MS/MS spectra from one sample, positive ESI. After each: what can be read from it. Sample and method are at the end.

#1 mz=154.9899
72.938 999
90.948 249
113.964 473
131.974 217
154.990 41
Likely inorganic or metal-containing ion. Confidence 0.80. It comes off at 8.6 min.

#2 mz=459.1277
91.055 206 C7H7+
137.060 269 C8H9O2+
165.070 327 C13H9+
175.039 109 C10H7O3+
176.062 271 C14H8+•
177.070 400 C14H9+
186.031 312 C11H6O3+•
193.065 123 C14H9O+
194.073 486 C14H10O+•
201.055 463 C12H9O3+
204.057 122 C15H8O+•
205.065 641 C15H9O+
221.060 410 C15H9O2+
222.068 387 C15H10O2+•
233.060 463 C16H9O2+
234.068 111 C16H10O2+•
237.091 334 C16H13O2+
249.055 317 C16H9O3+
250.062 322 C16H10O3+•
264.078 155
265.086 548 C17H13O3+
278.057 168
279.102 149 C18H15O3+
292.073 311 C18H12O4+•
293.081 665 C18H13O4+
297.112 101 C18H17O4+
307.096 999
325.107 517
C23H23O10+; most likely C23H22O10 as [M+H]+. No structure assigned. Confidence 0.99. It comes off at 8.6 min.

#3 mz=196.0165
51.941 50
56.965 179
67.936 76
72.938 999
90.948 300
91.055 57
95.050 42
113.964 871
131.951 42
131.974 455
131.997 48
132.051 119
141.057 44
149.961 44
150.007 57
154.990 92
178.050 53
Likely inorganic or metal-containing ion. Confidence 0.80. It comes off at 8.6 min.

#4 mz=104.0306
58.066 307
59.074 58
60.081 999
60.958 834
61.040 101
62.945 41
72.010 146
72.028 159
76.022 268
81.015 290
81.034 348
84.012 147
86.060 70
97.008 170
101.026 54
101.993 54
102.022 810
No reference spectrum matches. No formula scored well. It comes off at 8.6 min.

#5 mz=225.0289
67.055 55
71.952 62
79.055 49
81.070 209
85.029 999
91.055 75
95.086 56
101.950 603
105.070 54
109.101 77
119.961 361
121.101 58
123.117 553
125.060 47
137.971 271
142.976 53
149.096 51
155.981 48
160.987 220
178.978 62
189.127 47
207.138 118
Likely inorganic or metal-containing ion. This scan alone may not settle the call. Confidence 0.78. It comes off at 8.6 min.

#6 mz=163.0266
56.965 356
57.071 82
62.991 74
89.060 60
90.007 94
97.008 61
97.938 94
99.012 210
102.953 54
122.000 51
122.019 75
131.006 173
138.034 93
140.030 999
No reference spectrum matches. No formula scored well. Losses from the precursor: CH2O2 + H2O to 99.012. It comes off at 8.6 min.

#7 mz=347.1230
55.019 52 C3H3O+
184.063 46
185.071 90 C11H9N2O+
197.071 74 C12H9N2O+
198.079 48
199.087 136 C12H11N2O+
201.066 85 C11H9N2O2+
210.091 55 C14H12NO+
212.094 40
213.066 80 C12H9N2O2+
213.102 82 C13H13N2O+
227.081 138 C13H11N2O2+
227.118 42 C14H15N2O+
241.097 77
255.076 89 C14H11N2O3+ (loss of C3H8O3)
255.112 91
265.097 41
269.092 58
273.087 58 C14H13N2O4+ (loss of C3H6O2)
283.108 136 C16H15N2O3+ (loss of CH2O2 + H2O)
287.102 41 C15H15N2O4+ (loss of C2H4O2)
301.118 41 C16H17N2O4+ (loss of CH2O2)
311.102 408 C17H15N2O4+ (loss of 2 H2O)
329.113 999 C17H17N2O5+ (loss of H2O)
347.123 403 C17H19N2O6+ (precursor)
C17H19N2O6+; most likely C17H18N2O6 as [M+H]+. No structure assigned. Confidence 0.89. It comes off at 8.6 min.

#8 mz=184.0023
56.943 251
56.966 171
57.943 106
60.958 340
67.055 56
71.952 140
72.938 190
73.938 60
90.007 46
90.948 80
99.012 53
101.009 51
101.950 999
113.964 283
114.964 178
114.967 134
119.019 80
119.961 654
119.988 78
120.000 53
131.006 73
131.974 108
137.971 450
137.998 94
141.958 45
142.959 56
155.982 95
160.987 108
Likely inorganic or metal-containing ion. Confidence 0.80. It comes off at 8.6 min.

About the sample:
Species: Arabidopsis thaliana
Instrument: Q Exactive
Preparation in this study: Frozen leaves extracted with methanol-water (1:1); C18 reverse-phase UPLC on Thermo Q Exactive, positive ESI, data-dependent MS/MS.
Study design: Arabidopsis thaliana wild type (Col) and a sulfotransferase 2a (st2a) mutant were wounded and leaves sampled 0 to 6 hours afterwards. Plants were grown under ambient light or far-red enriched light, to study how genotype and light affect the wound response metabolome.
This injection: treatment: wounding; time: 3 h after wounding; genotype: wild type (Col); extract: methanol-water (1:1); method: C18 reverse phase, positive ESI, Q Exactive; setting: ambient light; material: leaves
Title: Athaliana WT mutant 0-6h positive mode
Accession: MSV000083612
